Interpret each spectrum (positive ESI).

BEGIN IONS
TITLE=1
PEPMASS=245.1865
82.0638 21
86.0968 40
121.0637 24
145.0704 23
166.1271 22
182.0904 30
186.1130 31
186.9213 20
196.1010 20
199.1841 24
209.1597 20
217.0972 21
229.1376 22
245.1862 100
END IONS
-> Best ion formula, uncertain: C12H25N2O3+. Observed at 2.6 min.

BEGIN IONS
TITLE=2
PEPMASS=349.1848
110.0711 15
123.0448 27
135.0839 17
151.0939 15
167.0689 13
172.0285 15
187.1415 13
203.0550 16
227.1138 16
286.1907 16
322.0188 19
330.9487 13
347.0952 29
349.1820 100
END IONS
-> Best ion formula, uncertain: C14H30NaO8+. Another ion of the same compound would help confirm this. Some main peaks are unassigned, so the spectrum may be mixed. Observed at 2.6 min.

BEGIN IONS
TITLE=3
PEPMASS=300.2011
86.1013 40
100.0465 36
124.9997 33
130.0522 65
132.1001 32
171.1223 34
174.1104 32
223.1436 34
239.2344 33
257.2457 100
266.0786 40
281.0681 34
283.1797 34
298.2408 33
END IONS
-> Best ion formula, uncertain: C12H30NO7+. A better scan would help confirm this. Some main peaks are unassigned, so the spectrum may be mixed. Observed at 2.6 min.

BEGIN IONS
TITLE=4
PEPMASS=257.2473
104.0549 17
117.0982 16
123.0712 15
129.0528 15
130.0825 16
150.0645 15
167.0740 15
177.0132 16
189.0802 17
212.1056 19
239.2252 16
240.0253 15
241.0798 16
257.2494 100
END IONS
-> Best ion formula, uncertain: C16H33O2+. A better scan would help confirm this. Some main peaks are unassigned, so the spectrum may be mixed. Observed at 2.6 min.

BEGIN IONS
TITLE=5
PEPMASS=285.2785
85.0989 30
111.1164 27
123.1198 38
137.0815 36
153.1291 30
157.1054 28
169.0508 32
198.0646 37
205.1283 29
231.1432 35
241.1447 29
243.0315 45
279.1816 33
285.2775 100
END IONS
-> Best ion formula, uncertain: C18H37O2+. Some main peaks are unassigned, so the spectrum may be mixed. Observed at 2.6 min.

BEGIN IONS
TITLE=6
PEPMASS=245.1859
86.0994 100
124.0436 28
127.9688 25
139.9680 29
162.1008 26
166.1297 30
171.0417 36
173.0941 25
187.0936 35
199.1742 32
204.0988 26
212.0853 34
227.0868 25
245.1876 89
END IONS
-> Best ion formula, uncertain: C12H25N2O3+. A better scan would help confirm this. Some main peaks are unassigned, so the spectrum may be mixed. Observed at 2.6 min.

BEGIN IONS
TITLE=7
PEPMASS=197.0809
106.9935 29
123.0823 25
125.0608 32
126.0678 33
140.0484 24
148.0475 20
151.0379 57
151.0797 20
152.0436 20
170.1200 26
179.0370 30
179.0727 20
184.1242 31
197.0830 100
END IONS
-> Losses from the precursor: C2H6O to 151.0379. Fragments with one fitting formula: 125.0608 C7H9O2+. Observed at 2.6 min.

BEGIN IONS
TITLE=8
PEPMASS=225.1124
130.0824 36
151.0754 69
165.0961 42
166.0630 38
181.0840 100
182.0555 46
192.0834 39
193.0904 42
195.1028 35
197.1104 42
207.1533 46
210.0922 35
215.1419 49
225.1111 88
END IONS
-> Composition C12H17O4+; not identified further. Some main peaks are unassigned, so the spectrum may be mixed. Observed at 2.7 min.

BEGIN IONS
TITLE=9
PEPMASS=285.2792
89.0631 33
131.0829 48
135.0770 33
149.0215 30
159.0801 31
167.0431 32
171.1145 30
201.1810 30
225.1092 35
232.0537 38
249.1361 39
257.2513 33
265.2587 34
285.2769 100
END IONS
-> Best ion formula, uncertain: C18H37O2+. Some main peaks are unassigned, so the spectrum may be mixed. Observed at 2.7 min.

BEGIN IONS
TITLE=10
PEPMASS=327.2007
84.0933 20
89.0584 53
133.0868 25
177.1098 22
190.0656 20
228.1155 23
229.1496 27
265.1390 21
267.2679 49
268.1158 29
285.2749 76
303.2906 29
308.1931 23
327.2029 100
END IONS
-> Best ion formula, uncertain: C14H31O8+. A better scan would help confirm this. Some main peaks are unassigned, so the spectrum may be mixed. Observed at 2.7 min.

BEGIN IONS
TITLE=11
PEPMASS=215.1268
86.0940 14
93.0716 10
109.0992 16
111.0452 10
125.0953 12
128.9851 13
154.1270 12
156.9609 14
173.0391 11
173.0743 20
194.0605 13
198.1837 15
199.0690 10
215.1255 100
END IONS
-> Unknown. Observed at 2.7 min.

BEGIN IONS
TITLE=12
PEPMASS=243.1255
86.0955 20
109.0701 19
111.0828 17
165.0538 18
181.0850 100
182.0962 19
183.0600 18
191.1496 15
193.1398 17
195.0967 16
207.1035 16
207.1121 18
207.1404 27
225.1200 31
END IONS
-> Losses from the precursor: 2 H2O to 207.1035, C5H8O4 to 111.0828. Fragments with one fitting formula: 86.0955 C5H12N+. Observed at 2.7 min.

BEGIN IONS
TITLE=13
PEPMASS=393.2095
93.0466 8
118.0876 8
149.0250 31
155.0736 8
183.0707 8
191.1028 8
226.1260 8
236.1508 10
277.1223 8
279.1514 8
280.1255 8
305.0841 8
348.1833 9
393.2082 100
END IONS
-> Composition C16H34NaO9+; not identified further. Another ion of the same compound would help confirm this. Observed at 2.7 min.

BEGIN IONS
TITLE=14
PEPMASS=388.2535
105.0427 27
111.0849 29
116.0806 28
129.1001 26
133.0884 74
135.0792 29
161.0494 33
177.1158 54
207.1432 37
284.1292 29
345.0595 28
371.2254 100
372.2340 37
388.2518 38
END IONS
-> Best ion formula, uncertain: C16H38NO9+. A better scan would help confirm this. Some main peaks are unassigned, so the spectrum may be mixed. Observed at 2.7 min.

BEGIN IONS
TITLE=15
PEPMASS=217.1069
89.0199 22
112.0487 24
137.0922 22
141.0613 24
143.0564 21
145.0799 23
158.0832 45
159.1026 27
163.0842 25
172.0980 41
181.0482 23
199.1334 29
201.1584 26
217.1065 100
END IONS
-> Best ion formula, uncertain: C10H17O5+. A better scan would help confirm this. Some main peaks are unassigned, so the spectrum may be mixed. Observed at 2.7 min.

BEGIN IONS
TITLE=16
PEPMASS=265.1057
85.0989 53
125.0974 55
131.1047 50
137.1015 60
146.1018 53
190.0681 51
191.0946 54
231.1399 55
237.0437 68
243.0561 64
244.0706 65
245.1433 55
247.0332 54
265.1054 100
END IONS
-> Best ion formula, uncertain: C12H18NaO5+. Another ion of the same compound would help confirm this. Some main peaks are unassigned, so the spectrum may be mixed. Observed at 2.8 min.

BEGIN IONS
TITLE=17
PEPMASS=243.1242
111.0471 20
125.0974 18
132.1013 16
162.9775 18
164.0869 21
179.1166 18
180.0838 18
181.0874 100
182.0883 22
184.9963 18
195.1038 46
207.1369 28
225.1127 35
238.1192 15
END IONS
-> Best ion formula, uncertain: C12H19O5+. A better scan would help confirm this. Some main peaks are unassigned, so the spectrum may be mixed. Observed at 2.8 min.

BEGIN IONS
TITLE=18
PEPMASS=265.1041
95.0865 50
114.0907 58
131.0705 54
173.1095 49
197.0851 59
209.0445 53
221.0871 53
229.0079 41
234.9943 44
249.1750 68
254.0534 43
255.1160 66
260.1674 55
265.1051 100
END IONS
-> Best ion formula, uncertain: C12H18NaO5+. Another ion of the same compound would help confirm this. Some main peaks are unassigned, so the spectrum may be mixed. Observed at 2.8 min.

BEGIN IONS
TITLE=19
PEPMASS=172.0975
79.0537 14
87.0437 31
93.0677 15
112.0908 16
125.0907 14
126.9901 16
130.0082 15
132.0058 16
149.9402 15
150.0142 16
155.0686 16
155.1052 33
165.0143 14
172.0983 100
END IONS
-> Fragments with one fitting formula: 87.0437 C4H7O2+, 79.0537 C6H7+. Observed at 2.8 min.

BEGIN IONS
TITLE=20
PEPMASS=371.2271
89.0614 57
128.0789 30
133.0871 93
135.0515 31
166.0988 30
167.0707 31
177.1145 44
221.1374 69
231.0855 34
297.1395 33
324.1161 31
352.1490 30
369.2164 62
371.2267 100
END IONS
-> Composition C16H35O9+; not identified further. A better scan would help confirm this. Some main peaks are unassigned, so the spectrum may be mixed. Observed at 2.8 min.

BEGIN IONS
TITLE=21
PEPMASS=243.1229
95.0876 7
113.0674 7
123.0844 7
148.0522 6
163.1121 7 C11H15O+ (CH4O4 lost)
166.1193 6
181.0857 100 C10H13O3+ (C2H6O2 lost)
182.0960 6
185.0261 6
185.0889 7
193.1410 16
198.0492 6
225.1115 25 C12H17O4+ (H2O lost)
227.1615 7
END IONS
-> Ion C12H19O5+, likely [M+H]+ of C12H18O5; structure open. Observed at 2.8 min.

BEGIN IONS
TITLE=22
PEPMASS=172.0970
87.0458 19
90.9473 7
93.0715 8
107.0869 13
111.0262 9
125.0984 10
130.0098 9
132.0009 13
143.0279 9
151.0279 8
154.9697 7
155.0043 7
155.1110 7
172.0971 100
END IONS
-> Best ion formula, uncertain: C8H14NO3+. Observed at 2.8 min.

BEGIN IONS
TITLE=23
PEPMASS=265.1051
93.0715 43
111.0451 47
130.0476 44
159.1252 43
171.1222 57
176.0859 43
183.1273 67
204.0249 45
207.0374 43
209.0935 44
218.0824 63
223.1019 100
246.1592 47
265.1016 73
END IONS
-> Fragments with one fitting formula: 111.0451 C6H7O2+. Observed at 2.8 min.

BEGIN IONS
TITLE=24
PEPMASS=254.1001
87.0427 18
99.0566 6
108.0468 7
120.0914 10
121.0986 5
131.0615 5
156.0102 11
159.0232 5
172.0972 100 C8H14NO3+ (C2H3NaO2 lost)
173.1012 12
194.0775 21 C8H13NNaO3+ (C2H4O2 lost)
195.1011 9
217.1293 5
254.1007 93 precursor
END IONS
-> Best ion formula, uncertain: C10H17NNaO5+. Class: Carboxylic acids and derivatives. Observed at 2.8 min.
Candidates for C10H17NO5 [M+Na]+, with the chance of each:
2-[acetyl(2-acetyloxyethyl)amino]ethyl acetate, CC(=O)OCCN(CCOC(C)=O)C(C)=O (0.38)
other (0.62)

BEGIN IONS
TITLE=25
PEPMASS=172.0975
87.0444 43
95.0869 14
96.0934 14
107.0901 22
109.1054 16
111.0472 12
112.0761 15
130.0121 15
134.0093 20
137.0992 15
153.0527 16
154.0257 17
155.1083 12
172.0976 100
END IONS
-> Best ion formula, uncertain: C8H14NO3+. A better scan would help confirm this. Observed at 2.8 min.

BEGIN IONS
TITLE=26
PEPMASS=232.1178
87.0461 34
87.0799 5 C5H11O+
88.0435 4
115.0761 4 C6H11O2+
121.0434 4
154.9895 4
172.0960 100 C8H14NO3+ (C2H4O2 lost)
173.0983 19
189.9586 5
217.0991 9
225.1167 5
END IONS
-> Ion C10H18NO5+, likely [M+H]+ of C10H17NO5; structure open. Observed at 2.8 min.
Candidates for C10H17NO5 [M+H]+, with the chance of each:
2-[acetyl(2-acetyloxyethyl)amino]ethyl acetate, CC(=O)OCCN(CCOC(C)=O)C(C)=O (0.37)
other (0.63)

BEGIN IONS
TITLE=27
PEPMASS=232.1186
86.0958 7 C5H12N+
87.0443 13 C4H7O2+
95.0904 9
112.0761 9 C6H10NO+
113.9698 6
131.0911 8
141.0944 7
169.1670 7
171.1040 6
172.0973 100 C8H14NO3+ (C2H4O2 lost)
172.1679 7
173.0988 17
186.1121 7 C9H16NO3+ (CH2O2 lost)
223.1286 7
END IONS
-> Ion C10H18NO5+, likely [M+H]+ of C10H17NO5; structure open. Observed at 2.9 min.

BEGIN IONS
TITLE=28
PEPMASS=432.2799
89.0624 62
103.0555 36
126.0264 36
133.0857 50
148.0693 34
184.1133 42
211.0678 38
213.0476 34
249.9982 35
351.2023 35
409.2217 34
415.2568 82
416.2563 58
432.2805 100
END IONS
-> Composition C18H42NO10+; not identified further. A better scan would help confirm this. Some main peaks are unassigned, so the spectrum may be mixed. Observed at 2.9 min.

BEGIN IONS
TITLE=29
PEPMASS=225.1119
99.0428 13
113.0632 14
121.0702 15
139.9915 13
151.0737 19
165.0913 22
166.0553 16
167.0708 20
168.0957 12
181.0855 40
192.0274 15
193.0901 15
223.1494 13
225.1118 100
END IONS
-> Best ion formula, uncertain: C12H17O4+. Some main peaks are unassigned, so the spectrum may be mixed. Observed at 2.9 min.

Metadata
Sample origin: Homo sapiens
Mass spectrometer: maXis
Preparation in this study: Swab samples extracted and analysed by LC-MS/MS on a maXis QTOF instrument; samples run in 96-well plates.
Material: skin of right hand
Title: Amazon skin and environmental samples
